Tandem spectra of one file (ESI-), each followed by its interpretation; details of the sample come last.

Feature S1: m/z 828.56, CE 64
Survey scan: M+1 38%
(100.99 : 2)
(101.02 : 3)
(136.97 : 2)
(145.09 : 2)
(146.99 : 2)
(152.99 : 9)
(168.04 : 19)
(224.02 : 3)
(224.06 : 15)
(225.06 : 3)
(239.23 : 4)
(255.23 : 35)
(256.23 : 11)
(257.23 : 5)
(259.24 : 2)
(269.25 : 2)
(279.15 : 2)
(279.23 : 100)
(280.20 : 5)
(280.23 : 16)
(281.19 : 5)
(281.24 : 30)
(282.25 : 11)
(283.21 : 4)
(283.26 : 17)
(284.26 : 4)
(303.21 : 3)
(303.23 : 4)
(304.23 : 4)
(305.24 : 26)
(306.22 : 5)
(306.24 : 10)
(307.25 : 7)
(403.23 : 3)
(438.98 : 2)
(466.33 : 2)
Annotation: Ion formula probably C45H81NO10P-. The selected precursor is its M+2 isotope peak. It comes off at 673 s.

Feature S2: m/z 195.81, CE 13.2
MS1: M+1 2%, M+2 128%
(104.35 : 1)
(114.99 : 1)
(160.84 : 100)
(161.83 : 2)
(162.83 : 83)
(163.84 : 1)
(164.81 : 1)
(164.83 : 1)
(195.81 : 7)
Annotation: Reads as inorganic or metal-containing ion. This scan alone may not settle the call. Confidence 0.77. It comes off at 604 s.

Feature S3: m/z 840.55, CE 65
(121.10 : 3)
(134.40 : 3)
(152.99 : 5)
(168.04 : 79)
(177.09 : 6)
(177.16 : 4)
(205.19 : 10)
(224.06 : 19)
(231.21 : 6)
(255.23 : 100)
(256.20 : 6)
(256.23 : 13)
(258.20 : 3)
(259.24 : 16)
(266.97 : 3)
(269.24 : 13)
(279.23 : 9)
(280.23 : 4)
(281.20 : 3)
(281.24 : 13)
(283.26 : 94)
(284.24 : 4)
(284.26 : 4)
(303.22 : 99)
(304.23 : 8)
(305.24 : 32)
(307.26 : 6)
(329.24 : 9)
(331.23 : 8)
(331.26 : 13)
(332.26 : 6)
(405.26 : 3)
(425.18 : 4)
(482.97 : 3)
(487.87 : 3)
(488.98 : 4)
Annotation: Ion formula probably C49H79NO8P-. This ion alone may not settle the call. It comes off at 701 s.

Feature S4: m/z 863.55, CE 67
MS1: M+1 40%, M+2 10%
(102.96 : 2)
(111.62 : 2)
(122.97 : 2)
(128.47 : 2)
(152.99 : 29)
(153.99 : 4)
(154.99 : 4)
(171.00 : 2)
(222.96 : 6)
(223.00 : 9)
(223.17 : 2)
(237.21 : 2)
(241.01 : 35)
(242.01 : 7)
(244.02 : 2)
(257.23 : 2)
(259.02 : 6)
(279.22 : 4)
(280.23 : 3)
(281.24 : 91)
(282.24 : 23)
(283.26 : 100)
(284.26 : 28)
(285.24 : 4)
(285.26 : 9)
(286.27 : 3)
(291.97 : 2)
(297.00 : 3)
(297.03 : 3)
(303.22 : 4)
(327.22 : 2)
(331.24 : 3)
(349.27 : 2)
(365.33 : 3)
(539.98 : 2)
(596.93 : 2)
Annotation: Ion formula probably C45H82O13P-. The selected precursor is its M+2 isotope peak. It comes off at 699 s.

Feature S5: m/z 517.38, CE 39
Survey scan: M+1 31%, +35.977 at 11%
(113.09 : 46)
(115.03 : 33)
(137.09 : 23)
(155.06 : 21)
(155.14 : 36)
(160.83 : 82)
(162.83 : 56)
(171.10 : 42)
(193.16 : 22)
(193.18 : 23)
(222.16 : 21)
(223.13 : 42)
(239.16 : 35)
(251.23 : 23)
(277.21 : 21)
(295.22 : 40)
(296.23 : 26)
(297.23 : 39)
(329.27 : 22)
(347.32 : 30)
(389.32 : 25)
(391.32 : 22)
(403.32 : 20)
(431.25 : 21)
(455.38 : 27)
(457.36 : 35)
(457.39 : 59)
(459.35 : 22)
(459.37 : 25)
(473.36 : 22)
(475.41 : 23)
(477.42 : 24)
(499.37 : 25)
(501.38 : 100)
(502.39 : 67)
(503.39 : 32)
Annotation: Composition C30H54NaO5-; not identified further. This ion alone may not settle the call. It comes off at 608 s.

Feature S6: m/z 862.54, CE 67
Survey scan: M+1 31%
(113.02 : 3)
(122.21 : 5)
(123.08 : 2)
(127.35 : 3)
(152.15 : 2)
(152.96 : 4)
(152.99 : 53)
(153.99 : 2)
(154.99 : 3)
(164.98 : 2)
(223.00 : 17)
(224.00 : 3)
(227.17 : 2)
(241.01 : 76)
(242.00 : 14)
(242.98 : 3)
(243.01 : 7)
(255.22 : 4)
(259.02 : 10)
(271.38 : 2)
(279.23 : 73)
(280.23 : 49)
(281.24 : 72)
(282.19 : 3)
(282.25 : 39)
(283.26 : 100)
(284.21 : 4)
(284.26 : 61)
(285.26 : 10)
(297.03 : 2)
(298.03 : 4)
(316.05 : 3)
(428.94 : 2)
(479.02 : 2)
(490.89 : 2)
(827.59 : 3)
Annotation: Ion formula probably C45H82ClNO10P-. This ion alone may not settle the call. Confidence 0.89. It comes off at 675 s.

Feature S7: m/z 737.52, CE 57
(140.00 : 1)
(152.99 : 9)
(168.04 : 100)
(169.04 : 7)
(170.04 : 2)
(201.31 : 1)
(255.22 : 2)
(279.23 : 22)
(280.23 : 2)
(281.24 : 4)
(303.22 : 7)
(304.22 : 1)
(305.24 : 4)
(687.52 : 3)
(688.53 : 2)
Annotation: Ion formula probably C39H77ClN2O6P-. The selected precursor is its M+2 isotope peak. It comes off at 671 s.

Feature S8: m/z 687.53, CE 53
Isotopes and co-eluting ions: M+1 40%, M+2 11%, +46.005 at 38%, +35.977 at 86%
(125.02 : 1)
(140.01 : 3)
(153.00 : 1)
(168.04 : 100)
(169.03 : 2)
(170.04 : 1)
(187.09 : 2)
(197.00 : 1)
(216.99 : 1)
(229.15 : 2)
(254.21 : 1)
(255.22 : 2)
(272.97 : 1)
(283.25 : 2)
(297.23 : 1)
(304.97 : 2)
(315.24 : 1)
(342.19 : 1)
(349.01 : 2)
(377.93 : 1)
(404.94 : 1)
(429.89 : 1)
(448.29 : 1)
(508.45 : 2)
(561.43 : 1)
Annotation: Ion formula probably C38H74N2O6P-. The selected precursor is its M+2 isotope peak. It comes off at 655 s.

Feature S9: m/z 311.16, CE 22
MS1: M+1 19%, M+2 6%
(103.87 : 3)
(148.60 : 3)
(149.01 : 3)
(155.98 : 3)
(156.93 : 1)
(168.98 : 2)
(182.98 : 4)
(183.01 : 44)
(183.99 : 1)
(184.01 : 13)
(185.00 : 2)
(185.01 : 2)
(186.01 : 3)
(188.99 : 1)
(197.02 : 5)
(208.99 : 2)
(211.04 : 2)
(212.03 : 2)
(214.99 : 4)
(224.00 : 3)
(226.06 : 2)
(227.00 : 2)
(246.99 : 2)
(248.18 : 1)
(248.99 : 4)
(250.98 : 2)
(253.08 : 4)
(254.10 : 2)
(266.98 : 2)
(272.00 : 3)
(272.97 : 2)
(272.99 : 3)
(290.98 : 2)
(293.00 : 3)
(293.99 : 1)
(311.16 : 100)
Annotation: Ion formula probably C20H23O3-. This scan alone may not settle the call. Confidence 0.80. It comes off at 604 s.

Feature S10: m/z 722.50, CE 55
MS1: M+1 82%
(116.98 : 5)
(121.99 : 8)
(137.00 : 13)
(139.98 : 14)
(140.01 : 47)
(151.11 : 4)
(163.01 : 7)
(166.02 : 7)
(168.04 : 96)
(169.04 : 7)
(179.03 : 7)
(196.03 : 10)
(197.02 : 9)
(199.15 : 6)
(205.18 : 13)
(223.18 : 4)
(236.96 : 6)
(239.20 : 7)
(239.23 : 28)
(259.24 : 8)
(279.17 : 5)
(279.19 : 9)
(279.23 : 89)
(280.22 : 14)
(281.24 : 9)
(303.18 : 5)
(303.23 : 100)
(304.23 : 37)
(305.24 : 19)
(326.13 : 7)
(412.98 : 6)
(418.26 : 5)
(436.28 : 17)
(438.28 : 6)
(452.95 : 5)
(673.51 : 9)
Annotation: Composition C41H73NO7P-; not identified further. This scan alone may not settle the call. It comes off at 658 s.

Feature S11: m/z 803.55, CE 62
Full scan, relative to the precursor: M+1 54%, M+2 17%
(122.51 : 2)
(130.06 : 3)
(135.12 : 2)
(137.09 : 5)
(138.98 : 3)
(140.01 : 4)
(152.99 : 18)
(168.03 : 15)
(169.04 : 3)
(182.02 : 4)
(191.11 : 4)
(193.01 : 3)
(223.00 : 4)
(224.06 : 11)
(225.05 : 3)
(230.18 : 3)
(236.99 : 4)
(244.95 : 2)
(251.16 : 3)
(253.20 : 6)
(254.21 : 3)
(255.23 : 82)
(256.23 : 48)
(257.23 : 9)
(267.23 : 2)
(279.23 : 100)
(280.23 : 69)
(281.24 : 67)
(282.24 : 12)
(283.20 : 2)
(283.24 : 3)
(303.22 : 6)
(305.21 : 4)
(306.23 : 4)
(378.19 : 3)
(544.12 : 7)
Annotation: Ion formula probably C43H81NO10P-. The selected precursor is its M+1 isotope peak. It comes off at 678 s.

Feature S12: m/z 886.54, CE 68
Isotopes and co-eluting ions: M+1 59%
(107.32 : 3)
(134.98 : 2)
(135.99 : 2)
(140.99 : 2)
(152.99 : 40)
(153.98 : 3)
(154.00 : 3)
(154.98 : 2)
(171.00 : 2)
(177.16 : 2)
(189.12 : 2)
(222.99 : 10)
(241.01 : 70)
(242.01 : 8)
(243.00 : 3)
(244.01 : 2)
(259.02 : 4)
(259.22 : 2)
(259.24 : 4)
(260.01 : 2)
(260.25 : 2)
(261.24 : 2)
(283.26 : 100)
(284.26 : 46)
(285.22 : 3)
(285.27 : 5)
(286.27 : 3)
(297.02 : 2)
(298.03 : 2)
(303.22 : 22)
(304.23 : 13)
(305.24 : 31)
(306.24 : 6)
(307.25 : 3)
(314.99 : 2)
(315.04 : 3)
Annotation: Ion formula probably C47H82O13P-. The selected precursor is its M+1 isotope peak. It comes off at 689 s.

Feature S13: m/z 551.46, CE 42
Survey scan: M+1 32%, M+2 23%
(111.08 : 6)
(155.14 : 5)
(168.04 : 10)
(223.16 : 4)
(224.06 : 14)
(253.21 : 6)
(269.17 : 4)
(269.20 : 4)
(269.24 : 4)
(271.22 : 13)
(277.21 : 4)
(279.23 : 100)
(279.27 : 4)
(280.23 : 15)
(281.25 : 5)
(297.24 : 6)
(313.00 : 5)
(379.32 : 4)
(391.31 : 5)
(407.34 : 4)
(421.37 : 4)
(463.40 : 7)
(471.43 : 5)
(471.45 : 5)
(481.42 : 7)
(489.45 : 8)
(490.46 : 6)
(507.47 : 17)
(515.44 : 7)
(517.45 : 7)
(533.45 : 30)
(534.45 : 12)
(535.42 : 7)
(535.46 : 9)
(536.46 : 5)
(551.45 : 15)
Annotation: Ion formula probably C34H61O5-. The selected precursor is its M+2 isotope peak. It comes off at 625 s.

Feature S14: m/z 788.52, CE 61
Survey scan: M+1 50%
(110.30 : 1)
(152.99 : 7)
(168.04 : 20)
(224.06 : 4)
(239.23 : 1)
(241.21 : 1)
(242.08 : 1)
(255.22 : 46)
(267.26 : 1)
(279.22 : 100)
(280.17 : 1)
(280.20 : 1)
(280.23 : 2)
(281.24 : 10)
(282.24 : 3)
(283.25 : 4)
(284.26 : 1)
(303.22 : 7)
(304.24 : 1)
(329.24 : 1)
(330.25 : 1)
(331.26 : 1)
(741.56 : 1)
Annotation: Ion formula probably C43H76NNaO8P-. This ion alone may not settle the call. It comes off at 692 s.

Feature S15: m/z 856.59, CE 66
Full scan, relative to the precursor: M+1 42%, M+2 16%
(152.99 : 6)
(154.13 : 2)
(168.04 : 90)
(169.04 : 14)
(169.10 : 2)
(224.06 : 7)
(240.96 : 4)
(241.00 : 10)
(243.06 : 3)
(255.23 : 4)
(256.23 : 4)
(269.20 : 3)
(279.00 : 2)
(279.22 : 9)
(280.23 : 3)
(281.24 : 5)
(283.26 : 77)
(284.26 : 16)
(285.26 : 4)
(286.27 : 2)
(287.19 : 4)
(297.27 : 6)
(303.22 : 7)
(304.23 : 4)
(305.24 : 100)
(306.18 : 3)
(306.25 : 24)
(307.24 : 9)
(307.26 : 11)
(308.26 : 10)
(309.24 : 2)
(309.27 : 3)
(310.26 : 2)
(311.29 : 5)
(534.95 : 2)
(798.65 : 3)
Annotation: Ion formula probably C47H85NO10P-. The selected precursor is its M+2 isotope peak. It comes off at 711 s.

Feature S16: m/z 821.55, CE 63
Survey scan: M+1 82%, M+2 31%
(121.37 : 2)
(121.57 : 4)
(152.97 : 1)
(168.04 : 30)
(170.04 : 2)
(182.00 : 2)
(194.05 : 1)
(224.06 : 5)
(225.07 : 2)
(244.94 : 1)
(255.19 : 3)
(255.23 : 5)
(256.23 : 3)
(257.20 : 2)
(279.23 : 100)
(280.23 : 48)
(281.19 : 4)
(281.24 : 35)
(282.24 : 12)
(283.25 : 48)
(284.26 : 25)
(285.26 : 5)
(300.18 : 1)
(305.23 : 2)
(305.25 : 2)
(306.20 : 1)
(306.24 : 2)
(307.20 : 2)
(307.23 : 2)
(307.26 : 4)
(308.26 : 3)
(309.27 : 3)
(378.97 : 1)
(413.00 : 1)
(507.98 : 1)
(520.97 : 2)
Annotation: Ion formula probably C43H82O12P-. This spectrum alone may not be enough to confirm it. It comes off at 704 s.

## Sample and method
Organism: Homo sapiens
Acquired on: Agilent 6550 QTOF
Sample: method: RPLC negative mode; material: follicular fluid; fertility status: Control; sample source: Follicular fluid
Dataset: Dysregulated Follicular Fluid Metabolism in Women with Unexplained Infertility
